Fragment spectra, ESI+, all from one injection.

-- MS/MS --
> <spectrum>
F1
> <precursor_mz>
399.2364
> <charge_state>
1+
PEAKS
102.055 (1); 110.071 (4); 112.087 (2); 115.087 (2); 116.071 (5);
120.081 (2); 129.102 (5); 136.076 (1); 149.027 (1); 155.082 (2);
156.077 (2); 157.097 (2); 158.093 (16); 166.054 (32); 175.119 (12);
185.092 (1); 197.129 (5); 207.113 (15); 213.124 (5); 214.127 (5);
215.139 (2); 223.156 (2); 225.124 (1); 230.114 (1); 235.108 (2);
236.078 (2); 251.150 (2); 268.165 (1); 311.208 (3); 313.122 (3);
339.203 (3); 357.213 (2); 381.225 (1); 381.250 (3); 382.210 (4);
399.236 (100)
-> Ion C17H31N6O5+, likely [M+H]+ of C17H30N6O5; structure open. A better scan would help confirm this. Confidence 0.85. Observed at 43 s.
Annotated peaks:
  110.071 C5H8N3+
  112.087 C5H10N3+
  115.087 C5H11N2O+
  116.071 C5H10NO2+
  136.076 C8H10NO+
  155.082 C7H11N2O2+
  156.077 C6H10N3O2+
  157.097 C7H13N2O2+
  158.093 C6H12N3O2+
  166.054 C11H6N2+•
  175.119 C6H15N4O2+
  185.092 C8H13N2O3+
  197.129 C10H17N2O2+
  207.113 C11H15N2O2+
  213.124 C10H17N2O3+
  215.139 C10H19N2O3+
  223.156 C11H19N4O+
  235.108 C12H15N2O3+
  251.150 C12H19N4O2+
  268.165 C13H22N3O3+
  311.208 C15H27N4O3+ (loss of C2H4N2O2)
  339.203 C16H27N4O4+ (loss of CH4N2O)
  357.213 C16H29N4O5+ (loss of CH2N2)
  381.225 C17H29N6O4+ (loss of H2O)
  382.210 C17H28N5O5+ (loss of NH3)
  399.236 precursor

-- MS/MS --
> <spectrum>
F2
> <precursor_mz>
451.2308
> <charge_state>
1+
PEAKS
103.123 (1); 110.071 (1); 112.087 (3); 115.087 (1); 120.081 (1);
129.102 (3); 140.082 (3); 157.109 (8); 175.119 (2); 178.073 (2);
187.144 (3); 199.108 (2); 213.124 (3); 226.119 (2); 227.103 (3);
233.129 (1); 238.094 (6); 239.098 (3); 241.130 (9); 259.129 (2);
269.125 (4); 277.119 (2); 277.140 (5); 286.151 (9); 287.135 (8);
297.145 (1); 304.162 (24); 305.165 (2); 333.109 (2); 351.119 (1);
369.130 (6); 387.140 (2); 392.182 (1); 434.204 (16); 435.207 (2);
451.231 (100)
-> [M+H]+ of C20H30N6O6; a weak lead is Arg-Glu-Phe, NC(N)=NCCCC(N)C(=O)NC(CCC(=O)O)C(=O)NC(Cc1ccccc1)C(=O)O or something close to it. Confidence 0.52. Observed at 39 s.
Annotated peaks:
  103.123 C5H15N2+
  112.087 C5H10N3+
  140.082 C6H10N3O+
  157.109 C6H13N4O+
  175.119 C6H15N4O2+
  178.073 C7H8N5O+
  187.144 C9H19N2O2+
  199.108 C9H15N2O3+
  213.124 C10H17N2O3+
  226.119 C10H16N3O3+
  227.103 C10H15N2O4+
  233.129 C13H17N2O2+
  238.094 C9H12N5O3+
  241.130 C10H17N4O3+
  259.129 C11H19N2O5+
  269.125 C11H17N4O4+
  277.119 C14H17N2O4+
  277.140 C11H21N2O6+
  286.151 C11H20N5O4+
  287.135 C11H19N4O5+
  297.145 C14H21N2O5+
  304.162 C11H22N5O5+
  333.109 C16H17N2O6+
  392.182 C19H26N3O6+ (loss of CH5N3)
  434.204 C20H28N5O6+ (loss of NH3)
  451.231 precursor
Chance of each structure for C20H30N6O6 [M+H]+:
  Arg-Glu-Phe, NC(N)=NCCCC(N)C(=O)NC(CCC(=O)O)C(=O)NC(Cc1ccccc1)C(=O)O: 29%
  not listed: 71%

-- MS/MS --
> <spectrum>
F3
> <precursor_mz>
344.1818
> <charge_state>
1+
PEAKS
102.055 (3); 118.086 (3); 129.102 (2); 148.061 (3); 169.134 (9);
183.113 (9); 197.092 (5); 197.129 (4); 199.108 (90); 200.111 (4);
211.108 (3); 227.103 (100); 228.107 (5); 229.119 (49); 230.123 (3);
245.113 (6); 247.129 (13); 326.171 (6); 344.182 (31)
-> [M+H]+ of C15H25N3O6; a weak lead is Pro-Glu-Val, CC(C)C(NC(=O)C(CCC(=O)O)NC(=O)C1CCCN1)C(=O)O or something close to it. Class: Carboxylic acids and derivatives. Confidence 0.63. Observed at 38 s.
Annotated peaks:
  169.134 C9H17N2O+
  183.113 C9H15N2O2+
  197.092 C9H13N2O3+
  197.129 C10H17N2O2+
  199.108 C9H15N2O3+
  227.103 C10H15N2O4+
  229.119 C10H17N2O4+
  245.113 C10H17N2O5+ (loss of C5H9NO)
  247.129 C10H19N2O5+ (loss of C5H7NO)
  326.171 C15H24N3O5+ (loss of H2O)
  344.182 precursor
Chance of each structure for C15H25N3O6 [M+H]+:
  Pro-Glu-Val, CC(C)C(NC(=O)C(CCC(=O)O)NC(=O)C1CCCN1)C(=O)O: 63%
  not listed: 37%

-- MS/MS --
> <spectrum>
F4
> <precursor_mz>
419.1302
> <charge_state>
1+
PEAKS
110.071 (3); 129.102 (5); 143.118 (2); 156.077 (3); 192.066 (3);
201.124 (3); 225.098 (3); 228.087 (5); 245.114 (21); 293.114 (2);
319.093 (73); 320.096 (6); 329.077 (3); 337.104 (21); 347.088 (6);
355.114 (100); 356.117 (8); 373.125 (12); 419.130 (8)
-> Ion C16H23N2O11+, likely [M+H]+ of C16H22N2O11; structure open. Confidence 0.75. Observed at 40 s.
Annotated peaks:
  228.087 C10H14NO5+
  245.114 C10H17N2O5+
  319.093 C15H15N2O6+
  337.104 C15H17N2O7+ (loss of CH6O4)
  347.088 C16H15N2O7+ (loss of H8O4)
  355.114 C15H19N2O8+ (loss of CH2O2 + H2O)
  373.125 C15H21N2O9+ (loss of CH2O2)
  419.130 precursor

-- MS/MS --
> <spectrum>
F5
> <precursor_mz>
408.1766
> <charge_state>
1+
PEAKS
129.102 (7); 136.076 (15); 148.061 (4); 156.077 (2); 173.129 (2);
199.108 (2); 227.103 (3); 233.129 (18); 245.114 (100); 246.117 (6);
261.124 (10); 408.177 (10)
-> [M+H]+ of C19H25N3O7; a weak lead is Tyr-Pro-Glu, NC(Cc1ccc(O)cc1)C(=O)N1CCCC1C(=O)NC(CCC(=O)O)C(=O)O or something close to it. Confidence 0.52. Observed at 40 s.
Annotated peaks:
  136.076 C8H10NO+
  148.061 C5H10NO4+
  233.129 C13H17N2O2+
  245.114 C10H17N2O5+
  261.124 C14H17N2O3+
  408.177 precursor
Chance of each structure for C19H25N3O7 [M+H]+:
  Tyr-Pro-Glu, NC(Cc1ccc(O)cc1)C(=O)N1CCCC1C(=O)NC(CCC(=O)O)C(=O)O: 34%
  not listed: 66%

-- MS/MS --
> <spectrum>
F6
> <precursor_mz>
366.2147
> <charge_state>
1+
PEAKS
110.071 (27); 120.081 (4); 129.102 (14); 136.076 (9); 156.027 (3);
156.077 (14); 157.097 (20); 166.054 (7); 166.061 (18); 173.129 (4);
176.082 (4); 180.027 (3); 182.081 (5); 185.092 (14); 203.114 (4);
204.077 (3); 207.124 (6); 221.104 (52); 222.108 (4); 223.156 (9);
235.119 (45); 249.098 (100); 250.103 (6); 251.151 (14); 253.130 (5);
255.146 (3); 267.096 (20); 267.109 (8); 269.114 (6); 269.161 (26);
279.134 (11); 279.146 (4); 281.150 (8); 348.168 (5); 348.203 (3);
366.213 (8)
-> [M+H]+ of C17H27N5O4; a weak lead is CCC(C)C(NC(=O)C(Cc1cnc[nH]1)NC(=O)C1CCCN1)C(=O)O or something close to it. Confidence 0.51. Observed at 40 s.
Annotated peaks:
  110.071 C5H8N3+
  136.076 C8H10NO+
  156.077 C6H10N3O2+
  157.097 C7H13N2O2+
  166.061 C7H8N3O2+
  176.082 C9H10N3O+
  182.081 C9H12NO3+
  185.092 C8H13N2O3+
  203.114 C7H15N4O3+
  207.124 C10H15N4O+
  221.104 C10H13N4O2+
  223.156 C11H19N4O+
  235.119 C11H15N4O2+
  249.098 C11H13N4O3+
  251.151 C12H19N4O2+
  253.130 C11H17N4O3+
  267.096 C10H13N5O4+•
  267.109 C11H15N4O4+ (loss of C6H13N)
  269.161 C12H21N4O3+ (loss of C5H7NO)
  279.134 C14H19N2O4+ (loss of C3H9N3)
  279.146 C13H19N4O3+ (loss of C4H9NO)
  281.150 C14H21N2O4+ (loss of C3H7N3)
  366.213 precursor
Chance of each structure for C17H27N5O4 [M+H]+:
  CC(C)CC(NC(=O)C(Cc1cnc[nH]1)NC(=O)C1CCCN1)C(=O)O: 11%
  CCC(C)C(NC(=O)C(Cc1cnc[nH]1)NC(=O)C1CCCN1)C(=O)O: 6%
  not listed: 83%

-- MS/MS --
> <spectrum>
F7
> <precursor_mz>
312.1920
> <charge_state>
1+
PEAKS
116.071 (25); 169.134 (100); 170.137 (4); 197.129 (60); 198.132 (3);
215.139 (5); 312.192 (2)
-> [M+H]+ of C15H25N3O4; a weak lead is Pro-Val-Pro, CC(C)C(NC(=O)C1CCCN1)C(=O)N1CCCC1C(=O)O or something close to it. Class: Carboxylic acids and derivatives. Confidence 0.52. Observed at 48 s.
Annotated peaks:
  116.071 C5H10NO2+
  169.134 C9H17N2O+
  197.129 C10H17N2O2+
  215.139 C10H19N2O3+ (loss of C5H7NO)
  312.192 precursor
Chance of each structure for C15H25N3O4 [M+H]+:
  Pro-Val-Pro, CC(C)C(NC(=O)C1CCCN1)C(=O)N1CCCC1C(=O)O: 42%
  Val-pro-pro, CC(C)C(N)C(=O)N1CCCC1C(=O)N1CCCC1C(=O)O: 11%
  not listed: 47%

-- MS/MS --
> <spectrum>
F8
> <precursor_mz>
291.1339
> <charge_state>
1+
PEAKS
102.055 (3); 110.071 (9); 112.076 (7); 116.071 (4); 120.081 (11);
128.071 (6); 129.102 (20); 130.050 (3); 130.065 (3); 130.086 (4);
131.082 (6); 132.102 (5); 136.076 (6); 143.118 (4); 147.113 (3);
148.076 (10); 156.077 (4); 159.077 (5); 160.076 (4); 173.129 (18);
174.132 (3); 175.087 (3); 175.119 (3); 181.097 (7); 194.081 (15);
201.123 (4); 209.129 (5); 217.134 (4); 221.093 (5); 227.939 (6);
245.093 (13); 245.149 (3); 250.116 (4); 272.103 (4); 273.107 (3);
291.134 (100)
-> Ion C15H19N2O4+, likely [M+H]+ of C15H18N2O4; structure open. A better scan would help confirm this. Confidence 0.85. Observed at 39 s.
Annotated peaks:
  102.055 C4H8NO2+
  112.076 C6H10NO+
  116.071 C5H10NO2+
  128.071 C6H10NO2+
  130.050 C5H8NO3+
  130.065 C9H8N+
  130.086 C6H12NO2+
  131.082 C5H11N2O2+
  132.102 C6H14NO2+
  136.076 C8H10NO+
  143.118 C7H15N2O+
  148.076 C9H10NO+
  159.077 C6H11N2O3+
  160.076 C10H10NO+
  175.087 C10H11N2O+
  181.097 C9H13N2O2+
  194.081 C10H12NO3+ (loss of C5H7NO)
  209.129 C11H17N2O2+ (loss of C4H2O2)
  217.134 C13H17N2O+ (loss of C2H2O3)
  221.093 C11H13N2O3+ (loss of C4H6O)
  245.093 C13H13N2O3+ (loss of C2H6O)
  291.134 precursor
Chance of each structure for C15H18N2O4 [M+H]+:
  2-(butanoylamino)-3-(5-hydroxy-1H-indol-3-yl)propanoic acid, CCCC(=O)NC(Cc1c[nH]c2ccc(O)cc12)C(=O)O: 23%
  not listed: 77%

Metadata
Species: Pseudomonas sp. GM74
Instrument: Q Exactive
Study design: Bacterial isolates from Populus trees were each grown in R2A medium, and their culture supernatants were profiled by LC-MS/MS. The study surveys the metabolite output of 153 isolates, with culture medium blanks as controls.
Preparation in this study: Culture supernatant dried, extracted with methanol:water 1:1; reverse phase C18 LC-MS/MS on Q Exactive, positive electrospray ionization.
Medium: R2A
Strain: Pseudomonas sp. GM74
Method: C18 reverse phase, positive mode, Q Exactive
Extract: methanol-water (1:1)
Material: culture supernatant
Dataset: Populus trees 153 microbial isolates
